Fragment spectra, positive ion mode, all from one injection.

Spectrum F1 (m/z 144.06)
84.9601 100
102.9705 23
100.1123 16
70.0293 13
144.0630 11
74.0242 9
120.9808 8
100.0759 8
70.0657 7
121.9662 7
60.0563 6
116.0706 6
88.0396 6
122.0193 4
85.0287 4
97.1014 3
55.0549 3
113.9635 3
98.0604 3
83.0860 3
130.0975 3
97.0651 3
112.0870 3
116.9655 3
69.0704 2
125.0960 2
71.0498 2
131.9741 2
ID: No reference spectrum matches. Formula: undetermined. Fragments with one fitting formula: 70.0657 C4H8N+. Retention 2.5 min.

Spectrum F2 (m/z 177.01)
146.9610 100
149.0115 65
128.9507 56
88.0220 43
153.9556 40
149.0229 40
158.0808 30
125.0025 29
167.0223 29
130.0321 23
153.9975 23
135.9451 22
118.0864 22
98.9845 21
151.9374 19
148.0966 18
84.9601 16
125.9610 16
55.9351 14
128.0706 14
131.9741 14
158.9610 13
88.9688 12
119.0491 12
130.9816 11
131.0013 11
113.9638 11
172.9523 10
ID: Reads as inorganic or metal-containing ion. Retention 3.2 min.

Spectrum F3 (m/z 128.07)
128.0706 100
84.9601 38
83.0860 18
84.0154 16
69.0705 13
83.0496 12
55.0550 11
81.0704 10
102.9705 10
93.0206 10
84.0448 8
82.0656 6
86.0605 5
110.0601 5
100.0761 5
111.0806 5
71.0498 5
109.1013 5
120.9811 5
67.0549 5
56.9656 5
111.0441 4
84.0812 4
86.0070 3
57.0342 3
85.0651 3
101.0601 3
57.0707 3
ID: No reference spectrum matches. Formula: undetermined. Fragments with one fitting formula: 110.0601 C6H8NO+, 100.0761 C5H10NO+, 86.0605 C4H8NO+, 84.0448 C4H6NO+, 83.0496 C5H7O+, 82.0656 C5H8N+, 81.0704 C6H9+, 69.0705 C5H9+. Commonly read as 84.0448 (glutamate or glutamine fragment), though other structures fit. Retention 3.0 min.

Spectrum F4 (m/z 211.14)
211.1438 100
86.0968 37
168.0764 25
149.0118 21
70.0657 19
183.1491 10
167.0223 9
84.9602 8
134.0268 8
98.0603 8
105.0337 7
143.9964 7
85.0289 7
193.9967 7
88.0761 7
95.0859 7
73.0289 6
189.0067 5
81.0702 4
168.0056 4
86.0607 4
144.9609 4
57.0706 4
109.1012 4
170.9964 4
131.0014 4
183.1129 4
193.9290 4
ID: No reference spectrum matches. Formula: undetermined. Retention 2.8 min.

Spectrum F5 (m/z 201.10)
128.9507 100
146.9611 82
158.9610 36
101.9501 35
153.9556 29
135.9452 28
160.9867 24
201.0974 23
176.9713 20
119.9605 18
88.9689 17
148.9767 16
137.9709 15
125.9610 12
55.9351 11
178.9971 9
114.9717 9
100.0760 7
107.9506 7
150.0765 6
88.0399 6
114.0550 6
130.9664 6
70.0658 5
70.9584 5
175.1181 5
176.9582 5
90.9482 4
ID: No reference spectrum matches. Formula: undetermined. Fragments with one fitting formula: 114.0550 C5H8NO2+, 100.0760 C5H10NO+, 88.0399 C3H6NO2+. Retention 2.6 min.

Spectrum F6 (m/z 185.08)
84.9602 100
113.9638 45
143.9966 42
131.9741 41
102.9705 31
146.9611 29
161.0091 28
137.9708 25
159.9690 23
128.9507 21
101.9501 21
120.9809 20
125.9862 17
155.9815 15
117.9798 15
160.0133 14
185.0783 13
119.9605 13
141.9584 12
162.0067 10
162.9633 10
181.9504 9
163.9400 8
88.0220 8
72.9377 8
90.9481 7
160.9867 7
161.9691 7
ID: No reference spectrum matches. Formula: undetermined. Retention 3.2 min.

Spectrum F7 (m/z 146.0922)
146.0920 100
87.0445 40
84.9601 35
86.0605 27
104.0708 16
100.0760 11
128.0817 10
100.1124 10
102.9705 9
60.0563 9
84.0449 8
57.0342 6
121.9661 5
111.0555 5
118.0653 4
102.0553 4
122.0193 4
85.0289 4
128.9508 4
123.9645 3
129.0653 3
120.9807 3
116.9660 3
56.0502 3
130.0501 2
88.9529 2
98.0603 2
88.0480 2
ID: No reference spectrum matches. Formula: undetermined. Fragments with one fitting formula: 128.0817 C5H10N3O+, 104.0708 C4H10NO2+, 102.0553 C4H8NO2+, 100.0760 C5H10NO+, 87.0445 C4H7O2+, 86.0605 C4H8NO+, 84.0449 C4H6NO+, 57.0342 C3H5O+. Commonly read as 84.0449 (glutamate or glutamine fragment), though other structures fit. Retention 3.0 min.

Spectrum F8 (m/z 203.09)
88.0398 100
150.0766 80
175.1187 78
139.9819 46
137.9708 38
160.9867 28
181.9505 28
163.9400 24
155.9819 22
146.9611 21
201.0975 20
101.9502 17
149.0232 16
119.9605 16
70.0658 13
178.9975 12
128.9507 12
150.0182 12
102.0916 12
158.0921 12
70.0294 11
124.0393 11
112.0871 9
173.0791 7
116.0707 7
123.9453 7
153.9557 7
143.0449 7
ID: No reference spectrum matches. Formula: undetermined. Fragments with one fitting formula: 150.0766 C5H12NO4+, 143.0449 C5H7N2O3+, 124.0393 C6H6NO2+, 112.0871 C5H10N3+, 70.0658 C4H8N+, 70.0294 C3H4NO+. Retention 2.5 min.

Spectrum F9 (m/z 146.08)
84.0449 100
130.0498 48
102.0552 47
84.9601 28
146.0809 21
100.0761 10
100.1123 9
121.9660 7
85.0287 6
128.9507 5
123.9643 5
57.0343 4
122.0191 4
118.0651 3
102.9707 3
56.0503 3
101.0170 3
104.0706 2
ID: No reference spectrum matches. Formula: undetermined. Fragments with one fitting formula: 130.0498 C5H8NO3+, 102.0552 C4H8NO2+, 100.0761 C5H10NO+, 85.0287 C4H5O2+, 84.0449 C4H6NO+. Commonly read as 84.0449 (glutamate or glutamine fragment), though other structures fit. Retention 2.8 min.

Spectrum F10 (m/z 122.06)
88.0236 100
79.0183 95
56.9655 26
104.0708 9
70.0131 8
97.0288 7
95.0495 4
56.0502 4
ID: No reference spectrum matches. Formula: undetermined. Fragments with one fitting formula: 79.0183 C5H3O+. Retention 3.1 min.

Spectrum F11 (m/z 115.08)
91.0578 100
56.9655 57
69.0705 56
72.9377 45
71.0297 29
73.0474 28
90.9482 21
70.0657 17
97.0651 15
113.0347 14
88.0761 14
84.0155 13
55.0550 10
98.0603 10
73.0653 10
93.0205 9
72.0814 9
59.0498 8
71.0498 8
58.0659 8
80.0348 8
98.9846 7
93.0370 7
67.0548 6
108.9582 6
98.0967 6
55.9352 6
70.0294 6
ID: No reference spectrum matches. Formula: undetermined. Retention 3.2 min.

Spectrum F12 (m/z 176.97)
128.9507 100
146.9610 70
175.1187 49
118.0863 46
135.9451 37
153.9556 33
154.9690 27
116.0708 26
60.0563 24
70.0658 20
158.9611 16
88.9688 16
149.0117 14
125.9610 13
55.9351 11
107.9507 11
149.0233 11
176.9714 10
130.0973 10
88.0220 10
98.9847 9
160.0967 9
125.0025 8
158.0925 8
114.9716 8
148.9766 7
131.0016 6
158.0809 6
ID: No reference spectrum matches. Formula: undetermined. Retention 2.6 min.

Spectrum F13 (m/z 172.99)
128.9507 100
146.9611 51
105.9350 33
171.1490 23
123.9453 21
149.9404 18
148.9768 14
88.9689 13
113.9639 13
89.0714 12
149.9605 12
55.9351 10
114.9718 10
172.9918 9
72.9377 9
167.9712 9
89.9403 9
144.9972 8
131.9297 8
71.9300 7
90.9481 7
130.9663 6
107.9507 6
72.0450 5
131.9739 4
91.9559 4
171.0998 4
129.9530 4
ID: Reads as inorganic or metal-containing ion. Retention 3.1 min.

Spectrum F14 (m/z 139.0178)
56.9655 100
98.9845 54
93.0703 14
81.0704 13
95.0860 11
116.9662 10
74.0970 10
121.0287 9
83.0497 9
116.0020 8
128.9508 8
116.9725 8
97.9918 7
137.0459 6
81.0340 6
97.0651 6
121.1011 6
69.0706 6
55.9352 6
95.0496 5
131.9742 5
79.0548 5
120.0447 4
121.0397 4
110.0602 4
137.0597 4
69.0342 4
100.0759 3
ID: Likely calcium adduct ion: CaC4H7N2O+. This scan alone may not settle the call. Retention 3.2 min.

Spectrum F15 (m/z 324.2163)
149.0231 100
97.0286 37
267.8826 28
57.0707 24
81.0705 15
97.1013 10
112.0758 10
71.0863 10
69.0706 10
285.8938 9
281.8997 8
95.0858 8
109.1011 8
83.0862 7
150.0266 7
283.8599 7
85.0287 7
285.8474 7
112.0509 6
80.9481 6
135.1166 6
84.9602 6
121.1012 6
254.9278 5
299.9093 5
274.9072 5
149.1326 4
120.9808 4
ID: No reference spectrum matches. Formula: undetermined. Fragments with one fitting formula: 112.0758 C6H10NO+, 109.1011 C8H13+, 97.1013 C7H13+, 97.0286 C5H5O2+, 95.0858 C7H11+, 81.0705 C6H9+, 71.0863 C5H11+, 69.0706 C5H9+. Retention 3.2 min.

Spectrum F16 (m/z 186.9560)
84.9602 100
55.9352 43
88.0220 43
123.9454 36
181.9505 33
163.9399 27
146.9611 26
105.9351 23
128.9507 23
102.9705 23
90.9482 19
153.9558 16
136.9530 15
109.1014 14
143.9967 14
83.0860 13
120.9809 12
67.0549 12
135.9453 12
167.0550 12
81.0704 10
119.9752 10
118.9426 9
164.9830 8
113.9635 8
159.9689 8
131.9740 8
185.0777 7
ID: Reads as inorganic or metal-containing ion. Retention 2.5 min.

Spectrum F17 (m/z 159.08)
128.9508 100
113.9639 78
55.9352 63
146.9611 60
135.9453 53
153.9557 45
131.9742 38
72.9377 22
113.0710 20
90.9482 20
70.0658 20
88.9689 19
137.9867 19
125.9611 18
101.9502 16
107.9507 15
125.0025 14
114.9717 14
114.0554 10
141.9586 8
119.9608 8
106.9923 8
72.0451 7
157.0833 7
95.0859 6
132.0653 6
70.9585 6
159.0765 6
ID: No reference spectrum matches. Formula: undetermined. Fragments with one fitting formula: 95.0859 C7H11+. Retention 3.0 min.

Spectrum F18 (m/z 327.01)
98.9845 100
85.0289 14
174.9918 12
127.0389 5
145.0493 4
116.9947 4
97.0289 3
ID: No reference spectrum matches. Formula: undetermined. Fragments with one fitting formula: 127.0389 C6H7O3+, 85.0289 C4H5O2+. Retention 2.8 min.

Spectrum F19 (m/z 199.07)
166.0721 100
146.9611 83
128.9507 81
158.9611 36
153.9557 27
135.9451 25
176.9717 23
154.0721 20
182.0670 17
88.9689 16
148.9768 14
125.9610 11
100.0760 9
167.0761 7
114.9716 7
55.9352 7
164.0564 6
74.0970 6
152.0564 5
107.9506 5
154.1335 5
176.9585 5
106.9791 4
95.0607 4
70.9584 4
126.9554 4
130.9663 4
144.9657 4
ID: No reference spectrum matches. Formula: undetermined. Fragments with one fitting formula: 100.0760 C5H10NO+, 74.0970 C4H12N+. Retention 2.9 min.

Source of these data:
Species: Nostoc punctiforme
Mass spectrometer: Q Exactive
Study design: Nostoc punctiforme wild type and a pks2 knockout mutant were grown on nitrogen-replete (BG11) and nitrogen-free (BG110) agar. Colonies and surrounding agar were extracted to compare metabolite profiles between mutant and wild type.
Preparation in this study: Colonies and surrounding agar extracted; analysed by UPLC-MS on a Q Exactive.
Strain: ATCC 29133 (PCC 73102)
Extract: colony and surrounding agar
Genotype: pks2 knockout
Medium: BG110 agar (no nitrogen)
Project: Nostoc punctiforme ATCC 29133
